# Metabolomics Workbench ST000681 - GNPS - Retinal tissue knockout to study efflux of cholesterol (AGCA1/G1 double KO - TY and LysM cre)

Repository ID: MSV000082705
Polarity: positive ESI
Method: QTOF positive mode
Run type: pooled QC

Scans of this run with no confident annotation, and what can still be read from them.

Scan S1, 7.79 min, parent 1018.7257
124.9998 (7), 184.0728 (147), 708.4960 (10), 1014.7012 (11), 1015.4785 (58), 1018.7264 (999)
Likely the lipid PC 54:12 (C62H100NO8P, [M+H]+). A better scan would help confirm this. (p = 0.84).
Fragment ions: 1018.7264 C62H101NO8P+ (precursor); 184.0728 C5H15NO4P+; 124.9998 C2H6O4P+

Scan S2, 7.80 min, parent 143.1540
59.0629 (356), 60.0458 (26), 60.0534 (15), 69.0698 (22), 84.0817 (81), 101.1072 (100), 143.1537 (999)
Likely formula C8H18N2 ([M+H]+, ion C8H19N2+).

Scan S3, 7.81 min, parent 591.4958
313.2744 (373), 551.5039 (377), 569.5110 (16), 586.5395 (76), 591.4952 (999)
Ion formula probably C35H68NaO5+.
Fragment ions: 591.4952 C35H68NaO5+ (precursor); 313.2744 C19H37O3+

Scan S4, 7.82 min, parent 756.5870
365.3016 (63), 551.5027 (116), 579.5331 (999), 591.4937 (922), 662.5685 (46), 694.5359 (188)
Ion formula probably C43H83NO7P+. A better scan would help confirm this. (p = 0.74).
Fragment ions: 579.5331 C37H71O4+; 551.5027 C35H67O4+

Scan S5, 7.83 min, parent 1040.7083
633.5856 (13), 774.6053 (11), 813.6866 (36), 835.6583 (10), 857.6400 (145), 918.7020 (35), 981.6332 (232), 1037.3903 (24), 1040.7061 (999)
Likely the lipid PC 54:12 (C62H100NO8P, [M+Na]+). (p = 0.88).
Fragment ions: 1040.7061 C62H100NNaO8P+ (precursor); 981.6332 C59H91NaO8P+ (loss of C3H9N)

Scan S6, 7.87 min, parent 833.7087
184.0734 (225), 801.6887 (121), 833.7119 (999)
Ion formula probably C47H98N2O7P+. (p = 0.81).
Fragment ions: 833.7119 C47H98N2O7P+ (precursor); 801.6887 C46H94N2O6P+ (loss of CH4O); 184.0734 C5H15NO4P+

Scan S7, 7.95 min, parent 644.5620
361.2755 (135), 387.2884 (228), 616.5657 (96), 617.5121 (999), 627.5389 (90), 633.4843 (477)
The ion is C41H74NO4+. A better scan would help confirm this. Some main peaks are unassigned, so the spectrum may be mixed.

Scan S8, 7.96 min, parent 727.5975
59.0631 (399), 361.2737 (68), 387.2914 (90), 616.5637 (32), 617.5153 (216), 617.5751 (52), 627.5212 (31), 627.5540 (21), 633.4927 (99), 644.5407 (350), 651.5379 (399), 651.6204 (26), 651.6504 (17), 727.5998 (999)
Ion formula probably C45H79N2O5+. This ion alone may not settle the call. (p = 0.90).
Fragment ions: 727.5998 C45H79N2O5+ (precursor); 651.5379 C43H71O4+ (loss of C2H8N2O); 644.5407 C44H70NO2+ (loss of CH9NO3); 617.5751 C43H73N2+; 617.5153 C39H69O5+; 616.5637 C40H74NO3+; 361.2737 C23H37O3+

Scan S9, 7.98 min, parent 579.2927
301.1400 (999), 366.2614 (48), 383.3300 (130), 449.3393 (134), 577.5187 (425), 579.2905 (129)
Ion formula probably C32H44NaO8+. (p = 0.74).
Fragment ions: 579.2905 C32H44NaO8+ (precursor); 301.1400 C16H22NaO4+

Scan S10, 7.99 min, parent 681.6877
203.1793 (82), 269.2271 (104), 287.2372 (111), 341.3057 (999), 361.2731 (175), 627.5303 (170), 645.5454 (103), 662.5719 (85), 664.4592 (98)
Likely inorganic or metal-containing ion. A better scan would help confirm this. (p = 0.72)

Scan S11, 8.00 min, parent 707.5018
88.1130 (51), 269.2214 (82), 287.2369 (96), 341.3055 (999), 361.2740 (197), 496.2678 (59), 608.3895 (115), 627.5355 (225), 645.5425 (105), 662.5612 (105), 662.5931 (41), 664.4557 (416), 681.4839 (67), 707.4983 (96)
Likely formula C41H71O7P ([M+H]+, ion C41H72O7P+). (p = 0.82).
Fragment ions: 707.4983 C41H72O7P+ (precursor); 681.4839 C39H70O7P+ (loss of C2H2); 627.5355 C41H71O4+ (loss of HPO3); 361.2740 C23H37O3+; 341.3055 C21H41O3+; 287.2369 C20H31O+

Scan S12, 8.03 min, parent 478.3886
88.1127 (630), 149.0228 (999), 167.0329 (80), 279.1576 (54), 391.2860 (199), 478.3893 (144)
Ion formula probably C29H52NO4+. (p = 0.83).
Fragment ions: 478.3893 C29H52NO4+ (precursor); 391.2860 C24H39O4+ (loss of C5H13N); 279.1576 C16H23O4+; 167.0329 C8H7O4+; 149.0228 C8H5O3+; 88.1127 C5H14N+

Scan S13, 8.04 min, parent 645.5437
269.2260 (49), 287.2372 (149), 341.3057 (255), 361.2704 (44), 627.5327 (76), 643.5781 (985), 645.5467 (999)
Ion formula probably C41H73O5+.

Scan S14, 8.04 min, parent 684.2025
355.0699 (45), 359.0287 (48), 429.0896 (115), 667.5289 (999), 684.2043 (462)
Likely siloxane background ion. A better scan would help confirm this. (p = 0.93)

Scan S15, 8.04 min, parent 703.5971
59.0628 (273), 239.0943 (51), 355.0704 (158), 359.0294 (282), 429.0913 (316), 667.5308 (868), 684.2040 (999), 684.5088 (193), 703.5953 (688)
The ion is C43H79N2O5+. This ion alone may not settle the call. Some main peaks are unassigned, so the spectrum may be mixed.
